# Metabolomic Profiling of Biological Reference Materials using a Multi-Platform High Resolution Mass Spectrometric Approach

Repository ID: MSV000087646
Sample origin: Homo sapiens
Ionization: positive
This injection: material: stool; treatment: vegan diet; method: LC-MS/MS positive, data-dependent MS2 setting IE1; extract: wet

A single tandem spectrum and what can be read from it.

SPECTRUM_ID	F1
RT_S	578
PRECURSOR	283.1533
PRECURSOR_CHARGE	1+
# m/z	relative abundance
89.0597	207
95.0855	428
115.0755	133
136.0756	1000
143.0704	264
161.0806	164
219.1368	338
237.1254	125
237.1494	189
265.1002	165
Ion formula probably C15H23O5+. This spectrum alone may not be enough to confirm it. Confidence 0.63.
Fragment ions: 237.1494 = C14H21O3+ loss of CH2O2; 161.0806 = C7H13O4+; 143.0704 = C7H11O3+; 115.0755 = C6H11O2+; 95.0855 = C7H11+; 89.0597 = C4H9O2+
